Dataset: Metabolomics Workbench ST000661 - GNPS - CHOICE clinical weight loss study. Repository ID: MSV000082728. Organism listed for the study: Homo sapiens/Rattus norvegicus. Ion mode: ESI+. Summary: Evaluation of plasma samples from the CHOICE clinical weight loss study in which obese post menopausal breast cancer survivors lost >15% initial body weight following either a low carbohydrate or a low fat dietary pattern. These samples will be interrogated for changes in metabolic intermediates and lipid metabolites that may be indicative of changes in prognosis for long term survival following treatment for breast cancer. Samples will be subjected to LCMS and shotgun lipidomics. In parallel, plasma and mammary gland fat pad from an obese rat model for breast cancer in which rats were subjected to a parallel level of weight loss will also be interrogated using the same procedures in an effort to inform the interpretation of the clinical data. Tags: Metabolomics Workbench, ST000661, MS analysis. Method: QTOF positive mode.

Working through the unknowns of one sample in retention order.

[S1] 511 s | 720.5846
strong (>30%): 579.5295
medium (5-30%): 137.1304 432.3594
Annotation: Best ion formula, uncertain: C45H79NNaO4+. Another ion of the same compound would help confirm this. Confidence 0.83.
Peak assignments: 579.5295 C35H72NaO4+; 432.3594 C29H47NNa+

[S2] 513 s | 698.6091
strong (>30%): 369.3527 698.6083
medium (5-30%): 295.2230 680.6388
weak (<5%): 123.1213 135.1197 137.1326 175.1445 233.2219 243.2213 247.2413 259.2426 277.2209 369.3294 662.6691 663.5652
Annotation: Best ion formula, uncertain: C45H80NO4+. A better scan would help confirm this. Confidence 0.73.
Peak assignments: 698.6083 C45H80NO4+ precursor; 369.3527 C27H45+; 247.2413 C18H31+

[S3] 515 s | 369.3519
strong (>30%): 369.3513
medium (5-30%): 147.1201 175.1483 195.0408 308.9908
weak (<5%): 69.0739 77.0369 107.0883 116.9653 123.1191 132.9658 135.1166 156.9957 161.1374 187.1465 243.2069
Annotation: The ion is C27H45+. A better scan would help confirm this.

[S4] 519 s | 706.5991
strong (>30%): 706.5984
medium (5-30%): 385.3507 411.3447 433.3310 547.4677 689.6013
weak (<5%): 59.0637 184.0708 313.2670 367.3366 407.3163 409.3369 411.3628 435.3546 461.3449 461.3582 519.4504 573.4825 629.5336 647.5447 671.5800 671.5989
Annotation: The ion is C43H80NO6+. A better scan would help confirm this.

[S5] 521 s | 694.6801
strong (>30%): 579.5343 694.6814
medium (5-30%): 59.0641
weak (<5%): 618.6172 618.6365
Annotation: Likely inorganic or metal-containing ion. Confidence 0.80.

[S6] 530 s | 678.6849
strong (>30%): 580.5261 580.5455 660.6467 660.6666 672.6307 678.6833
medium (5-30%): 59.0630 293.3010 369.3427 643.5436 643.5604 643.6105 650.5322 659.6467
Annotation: Likely inorganic or metal-containing ion. A better scan would help confirm this. Confidence 0.78.

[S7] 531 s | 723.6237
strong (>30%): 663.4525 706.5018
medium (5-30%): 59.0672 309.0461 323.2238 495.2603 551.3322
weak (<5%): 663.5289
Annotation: Best ion formula, uncertain: C43H83N2O6+. Another ion of the same compound would help confirm this.

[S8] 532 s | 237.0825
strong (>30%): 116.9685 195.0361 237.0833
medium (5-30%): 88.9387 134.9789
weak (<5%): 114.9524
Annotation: Likely calcium adduct ion: CaC8H21O3S+. Confidence 0.93.

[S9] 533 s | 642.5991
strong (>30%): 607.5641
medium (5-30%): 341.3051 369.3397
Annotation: Best ion formula, uncertain: C39H80NO5+.
Peak assignments: 607.5641 C39H75O4+ (loss of H2O + NH3); 341.3051 C21H41O3+

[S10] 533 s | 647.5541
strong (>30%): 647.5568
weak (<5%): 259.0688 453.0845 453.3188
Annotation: The ion is C39H76NaO5+. Another ion of the same compound would help confirm this.

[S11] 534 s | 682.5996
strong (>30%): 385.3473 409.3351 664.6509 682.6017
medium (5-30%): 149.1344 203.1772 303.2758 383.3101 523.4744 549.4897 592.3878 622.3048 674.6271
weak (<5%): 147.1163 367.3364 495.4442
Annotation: Best ion formula, uncertain: C41H80NO6+. A better scan would help confirm this.

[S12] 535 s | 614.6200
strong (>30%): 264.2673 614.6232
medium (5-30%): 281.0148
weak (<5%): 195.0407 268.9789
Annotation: Best ion formula, uncertain: C42H80NO+. A better scan would help confirm this. Confidence 0.71.
Peak assignments: 614.6232 C42H80NO+ precursor; 264.2673 C18H34N+

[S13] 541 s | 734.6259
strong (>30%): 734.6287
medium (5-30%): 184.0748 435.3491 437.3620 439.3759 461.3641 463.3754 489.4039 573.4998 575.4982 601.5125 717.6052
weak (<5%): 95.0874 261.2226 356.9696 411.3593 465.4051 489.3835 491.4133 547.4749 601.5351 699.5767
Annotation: The ion is C45H84NO6+. Likely class: Glycerolipids. Confidence 0.98.
Peak assignments: 734.6287 C45H84NO6+ precursor; 717.6052 C45H81O6+ (loss of NH3); 601.5351 C43H69O+; 547.4749 C35H63O4+; 489.3835 C30H51NO4+•; 461.3641 C29H49O4+; 437.3620 C27H49O4+; 435.3491 C27H47O4+; 261.2226 C18H29O+; 184.0748 C12H10NO+

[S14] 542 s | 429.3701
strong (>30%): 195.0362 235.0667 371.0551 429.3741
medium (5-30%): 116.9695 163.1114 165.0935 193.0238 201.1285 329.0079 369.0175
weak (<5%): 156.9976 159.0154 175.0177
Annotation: The ion is C29H49O2+. A better scan would help confirm this. Some main peaks are unassigned, so the spectrum may be mixed.

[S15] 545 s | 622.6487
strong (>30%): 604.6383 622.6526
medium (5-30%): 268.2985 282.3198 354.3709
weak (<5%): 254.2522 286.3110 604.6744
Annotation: The ion is C41H84NO2+. A better scan would help confirm this.

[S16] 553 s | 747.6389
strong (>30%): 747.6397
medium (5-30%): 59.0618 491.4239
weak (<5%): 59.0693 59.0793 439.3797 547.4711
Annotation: Best ion formula, uncertain: C42H88N2O6P+. A better scan would help confirm this.

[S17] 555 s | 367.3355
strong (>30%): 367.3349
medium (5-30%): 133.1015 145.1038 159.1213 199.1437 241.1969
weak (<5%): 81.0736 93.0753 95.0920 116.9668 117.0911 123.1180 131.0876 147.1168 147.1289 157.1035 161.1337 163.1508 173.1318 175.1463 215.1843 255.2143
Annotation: The ion is C27H43+.

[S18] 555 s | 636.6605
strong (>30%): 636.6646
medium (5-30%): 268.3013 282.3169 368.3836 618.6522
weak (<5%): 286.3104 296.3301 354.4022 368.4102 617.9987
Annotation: [M+H]+ of C42H85NO2; a weak lead is N-[(2S,3R)-3-hydroxyoctadecan-2-yl]tetracosanamide, CCCCCCCCCCCCCCCCCCCCCCCC(=O)NC(C)C(O)CCCCCCCCCCCCCCC or something close to it. Confidence 0.51.
Ranked candidates for C42H85NO2 [M+H]+: N-[(2S,3R)-3-hydroxyoctadecan-2-yl]tetracosanamide, CCCCCCCCCCCCCCCCCCCCCCCC(=O)NC(C)C(O)CCCCCCCCCCCCCCC 0.51; N-(1-hydroxyoctadecan-2-yl)tetracosanamide, CCCCCCCCCCCCCCCCCCCCCCCC(=O)NC(CO)CCCCCCCCCCCCCCCC 0.05; none of these 0.44
Peak assignments: 636.6646 C42H86NO2+ precursor; 618.6522 C42H84NO+ (loss of H2O); 296.3301 C20H42N+; 286.3104 C18H40NO+; 282.3169 C19H40N+; 268.3013 C18H38N+

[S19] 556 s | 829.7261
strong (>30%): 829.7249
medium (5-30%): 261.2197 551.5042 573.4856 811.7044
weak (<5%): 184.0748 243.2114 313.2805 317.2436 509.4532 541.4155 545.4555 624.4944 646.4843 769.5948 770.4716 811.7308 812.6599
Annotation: C53H97O6+; most likely C53H96O6 as [M+H]+. No structure assigned. Likely class: Glycerolipids. A better scan would help confirm this. Confidence 0.92.
Peak assignments: 829.7249 C53H97O6+ precursor; 573.4856 C37H65O4+; 551.5042 C35H67O4+; 545.4555 C35H61O4+; 243.2114 C18H27+

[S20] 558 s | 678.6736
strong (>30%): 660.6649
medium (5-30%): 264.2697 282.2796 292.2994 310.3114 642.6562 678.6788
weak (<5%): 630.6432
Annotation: A weak lead: Cer 44:1;O2, C44H87NO3, [M+H]+. Confidence 0.66.
Peak assignments: 678.6788 C44H88NO3+ precursor; 660.6649 C44H86NO2+ (loss of H2O); 642.6562 C44H84NO+ (loss of 2 H2O); 310.3114 C20H40NO+; 292.2994 C20H38N+; 282.2796 C18H36NO+; 264.2697 C18H34N+

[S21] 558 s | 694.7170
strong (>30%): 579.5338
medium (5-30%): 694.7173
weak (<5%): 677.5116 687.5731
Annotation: Likely inorganic or metal-containing ion. Confidence 0.80.

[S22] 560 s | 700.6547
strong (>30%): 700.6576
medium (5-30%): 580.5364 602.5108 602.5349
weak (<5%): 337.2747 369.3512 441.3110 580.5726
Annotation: The ion is C44H87NNaO3+. Another ion of the same compound would help confirm this.
